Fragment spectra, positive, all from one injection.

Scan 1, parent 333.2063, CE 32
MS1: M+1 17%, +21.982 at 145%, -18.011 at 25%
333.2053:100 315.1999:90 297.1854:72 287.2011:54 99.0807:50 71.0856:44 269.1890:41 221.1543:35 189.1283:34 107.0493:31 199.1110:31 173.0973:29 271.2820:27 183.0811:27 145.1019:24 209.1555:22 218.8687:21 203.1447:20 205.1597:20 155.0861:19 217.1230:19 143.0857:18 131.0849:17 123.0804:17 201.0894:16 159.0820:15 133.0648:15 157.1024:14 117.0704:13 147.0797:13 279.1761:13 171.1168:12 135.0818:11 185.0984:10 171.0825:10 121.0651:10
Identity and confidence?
Composition C20H29O4+; not identified further. (p = 0.98). RT 766 s.
Peak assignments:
  333.2053 C20H29O4+ precursor
  297.1854 C20H25O2+ (loss of 2 H2O)
  287.2011 C19H27O2+ (loss of CH2O2)
  221.1543 C14H21O2+ (loss of C6H8O2)
  217.1230 C14H17O2+ (loss of C6H12O2)
  205.1597 C14H21O+ (loss of C6H8O3)
  199.1110 C14H15O+ (loss of C6H14O3)
  189.1283 C13H17O+ (loss of C7H12O3)
  183.0811 C13H11O+ (loss of C7H18O3)
  171.1168 C13H15+ (loss of C7H14O4)
  155.0861 C12H11+ (loss of C8H18O4)
  147.0797 C10H11O+ (loss of C10H18O3)
  145.1019 C11H13+ (loss of C9H16O4)
  143.0857 C11H11+ (loss of C9H18O4)
  133.0648 C9H9O+
  131.0849 C10H11+
  123.0804 C8H11O+
  121.0651 C8H9O+
  117.0704 C9H9+
  107.0493 C7H7O+
  99.0807 C6H11O+
  71.0856 C5H11+
Structure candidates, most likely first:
  CCCCCC(=O)C=CC1C=CC(=O)C1CC=CCCCC(=O)O as [M+H]+, p=0.26
  15-dehydro-prostaglandin I2, CCCCCC(=O)C=CC1C(O)CC2OC(=CCCCC(=O)O)CC21 as [M+H-H2O]+, p=0.16
  none of these, p=0.58

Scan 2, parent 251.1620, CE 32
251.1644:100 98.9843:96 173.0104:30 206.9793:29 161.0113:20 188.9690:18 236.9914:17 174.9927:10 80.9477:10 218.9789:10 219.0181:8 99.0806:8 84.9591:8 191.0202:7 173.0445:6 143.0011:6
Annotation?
By mass alone: 99.0806 C6H11O+. The spectrum may be mixed. RT 766 s.

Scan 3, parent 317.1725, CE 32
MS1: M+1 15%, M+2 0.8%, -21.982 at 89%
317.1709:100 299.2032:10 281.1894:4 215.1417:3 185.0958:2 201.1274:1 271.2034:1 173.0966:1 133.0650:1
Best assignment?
Tentative composition C17H26NaO4+. A better scan would help confirm this. RT 767 s.

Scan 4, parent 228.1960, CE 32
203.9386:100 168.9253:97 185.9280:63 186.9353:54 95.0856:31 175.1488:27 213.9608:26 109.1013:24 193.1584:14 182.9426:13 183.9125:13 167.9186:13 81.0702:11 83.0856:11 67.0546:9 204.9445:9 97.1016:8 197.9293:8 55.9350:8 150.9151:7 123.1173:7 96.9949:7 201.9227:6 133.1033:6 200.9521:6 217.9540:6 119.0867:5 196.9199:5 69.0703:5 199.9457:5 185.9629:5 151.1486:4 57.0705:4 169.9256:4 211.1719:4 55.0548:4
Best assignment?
Tentative composition C13H26NO2+. This spectrum alone may not be enough to confirm it. Some main peaks are unassigned, so the spectrum may be mixed. The spectrum may be mixed. RT 767 s.

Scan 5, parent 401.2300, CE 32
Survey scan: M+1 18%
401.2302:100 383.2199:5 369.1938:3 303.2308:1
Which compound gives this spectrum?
Tentative composition C22H34NaO5+. (p = 0.89). RT 767 s.
Peak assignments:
  401.2302 C22H34NaO5+ precursor
  383.2199 C22H32NaO4+ (loss of H2O)
  303.2308 C18H32NaO2+ (loss of C4H2O3)

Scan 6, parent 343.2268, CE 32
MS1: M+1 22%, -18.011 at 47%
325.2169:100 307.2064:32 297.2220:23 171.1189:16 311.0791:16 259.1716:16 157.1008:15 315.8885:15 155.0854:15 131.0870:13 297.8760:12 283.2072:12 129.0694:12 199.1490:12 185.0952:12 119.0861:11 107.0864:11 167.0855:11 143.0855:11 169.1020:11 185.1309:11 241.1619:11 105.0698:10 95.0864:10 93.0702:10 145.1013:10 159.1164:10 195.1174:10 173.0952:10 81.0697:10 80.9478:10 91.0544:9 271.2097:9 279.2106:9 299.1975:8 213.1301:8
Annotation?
Candidate ion formulas, none certain: C22H31O3+ (score 0.96, explains 47%). Assuming C22H31O3+: fragments: 325.2169 C22H29O2+, 307.2064 C22H27O+, 297.2220 C21H29O+, 279.2106 C21H27+, 199.1490 C15H19+, 195.1174 C15H15+, 169.1020 C13H13+, 167.0855 C13H11+, 159.1164 C12H15+, 157.1008 C12H13+, 155.0854 C12H11+, 145.1013 C11H13+, 143.0855 C11H11+, 129.0694 C10H9+, 119.0861 C9H11+, 107.0864 C8H11+, 105.0698 C8H9+, 95.0864 C7H11+, 93.0702 C7H9+, 91.0544 C7H7+, 81.0697 C6H9+. Precursor loses H2O to 325.2169, 2 H2O to 307.2064, CH2O2 to 297.2220. RT 768 s.

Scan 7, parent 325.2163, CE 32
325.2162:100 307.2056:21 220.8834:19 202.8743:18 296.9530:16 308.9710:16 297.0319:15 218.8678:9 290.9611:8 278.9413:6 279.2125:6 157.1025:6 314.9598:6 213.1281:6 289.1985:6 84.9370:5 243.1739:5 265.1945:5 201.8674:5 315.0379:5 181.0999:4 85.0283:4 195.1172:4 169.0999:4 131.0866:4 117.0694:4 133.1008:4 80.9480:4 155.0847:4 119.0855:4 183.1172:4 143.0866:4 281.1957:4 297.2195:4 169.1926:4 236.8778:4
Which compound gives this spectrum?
Composition C22H29O2+; not identified further. The spectrum may be mixed. RT 768 s.

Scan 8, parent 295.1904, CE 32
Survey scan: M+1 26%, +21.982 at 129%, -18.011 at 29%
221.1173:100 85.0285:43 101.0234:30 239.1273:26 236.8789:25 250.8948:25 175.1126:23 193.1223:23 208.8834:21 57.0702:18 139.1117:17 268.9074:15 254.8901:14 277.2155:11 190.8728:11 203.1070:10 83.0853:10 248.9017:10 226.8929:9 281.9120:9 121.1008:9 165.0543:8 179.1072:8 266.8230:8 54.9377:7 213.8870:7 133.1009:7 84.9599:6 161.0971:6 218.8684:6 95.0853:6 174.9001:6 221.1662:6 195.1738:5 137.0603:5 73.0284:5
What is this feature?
Likely formula C17H26O4 ([M+H]+, ion C17H27O4+). (p = 0.83). RT 769 s.
Peak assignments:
  239.1273 C13H19O4+ (loss of C4H8)
  221.1173 C13H17O3+ (loss of C4H10O)
  195.1738 C13H23O+ (loss of C4H4O3)
  193.1223 C12H17O2+ (loss of C5H10O2)
  179.1072 C11H15O2+ (loss of C6H12O2)
  175.1126 C12H15O+ (loss of C5H12O3)
  165.0543 C9H9O3+ (loss of C8H18O)
  161.0971 C11H13O+ (loss of C6H14O3)
  139.1117 C9H15O+ (loss of C8H12O3)
  137.0603 C8H9O2+ (loss of C9H18O2)
  133.1009 C10H13+ (loss of C7H14O4)
  121.1008 C9H13+ (loss of C8H14O4)
  101.0234 C4H5O3+ (loss of C13H22O)
  95.0853 C7H11+
  85.0285 C4H5O2+
  83.0853 C6H11+
  73.0284 C3H5O2+
  57.0702 C4H9+

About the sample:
Instrument: Thermo Q Exactive HF-X Orbitrap
Run type: pooled QC
Sample metadata: chromatography: Reversed phase; Acquity UPLC HSS T3 C18 (100 x 2.1mm, 1.8um); material: Seminal plasma
Data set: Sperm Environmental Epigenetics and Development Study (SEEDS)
